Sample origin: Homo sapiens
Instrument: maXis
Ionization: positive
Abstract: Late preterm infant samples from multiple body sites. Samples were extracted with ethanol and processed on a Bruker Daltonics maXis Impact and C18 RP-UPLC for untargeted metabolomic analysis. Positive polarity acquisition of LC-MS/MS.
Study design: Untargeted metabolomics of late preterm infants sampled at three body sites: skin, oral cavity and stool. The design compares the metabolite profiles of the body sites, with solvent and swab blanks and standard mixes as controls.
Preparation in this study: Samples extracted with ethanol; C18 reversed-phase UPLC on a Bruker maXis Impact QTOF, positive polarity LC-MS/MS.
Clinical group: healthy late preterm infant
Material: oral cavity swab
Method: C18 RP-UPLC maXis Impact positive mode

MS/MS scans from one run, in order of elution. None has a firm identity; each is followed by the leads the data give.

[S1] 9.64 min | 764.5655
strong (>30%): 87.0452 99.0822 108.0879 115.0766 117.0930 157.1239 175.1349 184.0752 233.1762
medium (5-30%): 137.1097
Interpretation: A weak lead: PC O-36:6, C44H78NO7P, [M+H]+. A better scan would help confirm this. Confidence 0.67.
Peak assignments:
87.0452 C4H7O2+
99.0822 C6H11O+
115.0766 C6H11O2+
117.0930 C6H13O2+
157.1239 C9H17O2+
175.1349 C9H19O3+
233.1762 C12H25O4+

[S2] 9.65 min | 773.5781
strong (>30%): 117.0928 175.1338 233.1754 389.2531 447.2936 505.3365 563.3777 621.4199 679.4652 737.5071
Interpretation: Low-mass fragments fit 117.0928 C6H13O2+.

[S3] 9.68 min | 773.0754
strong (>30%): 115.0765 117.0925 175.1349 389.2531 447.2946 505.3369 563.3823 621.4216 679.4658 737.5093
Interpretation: No annotation.

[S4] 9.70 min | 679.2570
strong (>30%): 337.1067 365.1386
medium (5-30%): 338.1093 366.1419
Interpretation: Tentative formulas, best first: C28H43N2O17+, score 0.08.

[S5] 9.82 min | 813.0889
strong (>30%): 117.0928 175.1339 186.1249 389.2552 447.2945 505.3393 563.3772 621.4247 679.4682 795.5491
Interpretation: Low-mass fragments fit 117.0928 C6H13O2+.

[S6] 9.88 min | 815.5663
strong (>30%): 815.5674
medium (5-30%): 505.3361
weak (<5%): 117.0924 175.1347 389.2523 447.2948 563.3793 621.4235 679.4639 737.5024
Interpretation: Ion formula probably C46H81NaO8P+. Another ion of the same compound would help confirm this.

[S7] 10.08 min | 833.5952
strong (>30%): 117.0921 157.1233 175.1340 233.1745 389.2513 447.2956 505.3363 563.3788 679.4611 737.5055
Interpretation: Unassigned.

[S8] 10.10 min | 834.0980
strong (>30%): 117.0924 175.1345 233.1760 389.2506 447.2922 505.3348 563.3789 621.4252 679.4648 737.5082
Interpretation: No annotation.

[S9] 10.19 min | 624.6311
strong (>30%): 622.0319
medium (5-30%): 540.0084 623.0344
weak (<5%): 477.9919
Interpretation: Ion formula probably C40H82NO3+. Some main peaks are unassigned, so the spectrum may be mixed.

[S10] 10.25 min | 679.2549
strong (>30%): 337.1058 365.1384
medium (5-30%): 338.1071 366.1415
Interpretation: Tentative formulas, best first: C40H39O10+, score 0.20.

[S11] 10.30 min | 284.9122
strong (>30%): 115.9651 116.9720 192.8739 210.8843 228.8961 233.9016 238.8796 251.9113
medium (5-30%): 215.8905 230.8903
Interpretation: Reads as inorganic or metal-containing ion. Confidence 0.80.

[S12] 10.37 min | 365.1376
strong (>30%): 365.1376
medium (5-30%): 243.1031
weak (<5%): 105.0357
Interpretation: Ion formula probably C20H22NaO5+. Confidence 0.63.
Structure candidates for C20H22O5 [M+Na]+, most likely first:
Di(propylene glycol) dibenzoate, CC(COCC(C)OC(=O)c1ccccc1)OC(=O)c1ccccc1 29%
2-(2-benzoyloxypropoxy)propyl benzoate, CC(COC(=O)c1ccccc1)OCC(C)OC(=O)c1ccccc1 9%
3-(3-benzoyloxypropoxy)propyl benzoate, O=C(OCCCOCCCOC(=O)c1ccccc1)c1ccccc1 6%
[2-(benzoyloxymethyl)-2-(hydroxymethyl)butyl] benzoate, CCC(CO)(COC(=O)c1ccccc1)COC(=O)c1ccccc1 5%
none of these 51%
Peak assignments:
243.1031 C15H15O3+ (C5H7NaO2 lost)
365.1376 C20H22NaO5+ (precursor)

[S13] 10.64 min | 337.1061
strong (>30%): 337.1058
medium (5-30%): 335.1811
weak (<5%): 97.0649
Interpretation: Ion formula probably C20H17O5+. Possibly formed in the source.

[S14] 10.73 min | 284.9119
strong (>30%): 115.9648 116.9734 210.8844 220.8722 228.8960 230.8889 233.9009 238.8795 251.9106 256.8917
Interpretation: Reads as inorganic or metal-containing ion. Confidence 0.80.

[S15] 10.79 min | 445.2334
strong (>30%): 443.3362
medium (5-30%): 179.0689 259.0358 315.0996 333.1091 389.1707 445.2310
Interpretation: Ion formula probably C20H39NaO7P+. Some main peaks are unassigned, so the spectrum may be mixed.

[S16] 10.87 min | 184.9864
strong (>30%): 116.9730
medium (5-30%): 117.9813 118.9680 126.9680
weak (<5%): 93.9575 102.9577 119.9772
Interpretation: Reads as inorganic or metal-containing ion. Confidence 0.80.

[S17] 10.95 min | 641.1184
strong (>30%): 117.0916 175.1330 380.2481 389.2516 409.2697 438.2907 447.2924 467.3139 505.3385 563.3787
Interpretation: Unknown.

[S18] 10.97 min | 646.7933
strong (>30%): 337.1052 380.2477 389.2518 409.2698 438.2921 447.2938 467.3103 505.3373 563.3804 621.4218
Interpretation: No annotation.

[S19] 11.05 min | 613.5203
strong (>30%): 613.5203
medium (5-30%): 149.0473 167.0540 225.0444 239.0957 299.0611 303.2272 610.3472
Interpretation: The ion is C38H70NaO4+. A better scan would help confirm this.

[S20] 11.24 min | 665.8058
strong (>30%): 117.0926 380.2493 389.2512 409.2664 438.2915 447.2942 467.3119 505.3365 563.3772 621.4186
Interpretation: Unassigned.

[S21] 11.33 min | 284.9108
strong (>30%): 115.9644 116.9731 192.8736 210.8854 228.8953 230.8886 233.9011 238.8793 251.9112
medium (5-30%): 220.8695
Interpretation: Reads as inorganic or metal-containing ion. Confidence 0.80.

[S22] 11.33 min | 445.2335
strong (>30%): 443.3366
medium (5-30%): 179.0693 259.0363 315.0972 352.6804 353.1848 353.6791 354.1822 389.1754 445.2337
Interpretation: Ion formula probably C20H39NaO7P+. Some main peaks are unassigned, so the spectrum may be mixed.

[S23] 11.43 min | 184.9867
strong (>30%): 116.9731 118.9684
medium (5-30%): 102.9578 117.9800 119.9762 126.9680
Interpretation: Reads as inorganic or metal-containing ion. Confidence 0.80.

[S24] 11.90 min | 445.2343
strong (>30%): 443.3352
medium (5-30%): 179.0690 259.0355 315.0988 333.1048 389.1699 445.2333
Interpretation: Ion formula probably C20H39NaO7P+. Some main peaks are unassigned, so the spectrum may be mixed.

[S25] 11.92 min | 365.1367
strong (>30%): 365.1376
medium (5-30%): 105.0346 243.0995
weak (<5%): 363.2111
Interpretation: Tentatively Di(propylene glycol) dibenzoate, CC(COCC(C)OC(=O)c1ccccc1)OC(=O)c1ccccc1 or a related isomer (C20H22O5, [M+Na]+). Confidence 0.70.
Structure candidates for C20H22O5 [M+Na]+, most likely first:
Di(propylene glycol) dibenzoate, CC(COCC(C)OC(=O)c1ccccc1)OC(=O)c1ccccc1 23%
[2-(benzoyloxymethyl)-2-(hydroxymethyl)butyl] benzoate, CCC(CO)(COC(=O)c1ccccc1)COC(=O)c1ccccc1 11%
3-(3-benzoyloxypropoxy)propyl benzoate, O=C(OCCCOCCCOC(=O)c1ccccc1)c1ccccc1 7%
1-(1-benzoyloxypropoxy)propyl benzoate, CCC(OC(=O)c1ccccc1)OC(CC)OC(=O)c1ccccc1 5%
2-(2-benzoyloxypropoxy)propyl benzoate, CC(COC(=O)c1ccccc1)OCC(C)OC(=O)c1ccccc1 4%
none of these 50%
Peak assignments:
105.0346 C7H5O+
365.1376 C20H22NaO5+ (precursor)

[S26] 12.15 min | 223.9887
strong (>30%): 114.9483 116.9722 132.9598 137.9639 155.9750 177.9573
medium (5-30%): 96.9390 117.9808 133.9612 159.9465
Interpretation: Reads as inorganic or metal-containing ion. Confidence 0.80.

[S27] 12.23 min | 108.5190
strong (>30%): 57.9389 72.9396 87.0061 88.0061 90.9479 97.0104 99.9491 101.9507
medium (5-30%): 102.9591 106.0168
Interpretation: Reads as inorganic or metal-containing ion. A better scan would help confirm this. Confidence 0.78.

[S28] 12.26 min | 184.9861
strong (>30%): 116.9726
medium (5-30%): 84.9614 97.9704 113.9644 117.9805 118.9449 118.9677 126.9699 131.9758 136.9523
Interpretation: Reads as inorganic or metal-containing ion. Confidence 0.80.

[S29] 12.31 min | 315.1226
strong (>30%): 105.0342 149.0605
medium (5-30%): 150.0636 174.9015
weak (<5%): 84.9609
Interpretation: [M+H]+ of C18H18O5, probably Diethylene glycol dibenzoate, O=C(OCCOCCOC(=O)c1ccccc1)c1ccccc1. A better scan would help confirm this. Confidence 0.75.
Structure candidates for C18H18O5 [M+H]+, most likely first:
Diethylene glycol dibenzoate, O=C(OCCOCCOC(=O)c1ccccc1)c1ccccc1 75%
none of these 25%
Peak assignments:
105.0342 C7H5O+ benzoyl
149.0605 C9H9O2+ (C9H10O3 lost)

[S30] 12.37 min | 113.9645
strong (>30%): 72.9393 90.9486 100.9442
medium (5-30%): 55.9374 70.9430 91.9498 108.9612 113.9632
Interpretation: Reads as inorganic or metal-containing ion. Confidence 0.80.

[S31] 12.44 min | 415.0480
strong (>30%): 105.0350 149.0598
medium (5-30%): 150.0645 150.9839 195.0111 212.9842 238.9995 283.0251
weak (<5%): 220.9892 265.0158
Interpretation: Tentative formulas, best first: C18H16NaO8S+, score 0.11.

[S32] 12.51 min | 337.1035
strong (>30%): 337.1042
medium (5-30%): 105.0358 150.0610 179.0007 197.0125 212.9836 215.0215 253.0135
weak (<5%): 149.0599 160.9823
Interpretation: Ion formula probably C18H18NaO5+. A better scan would help confirm this.
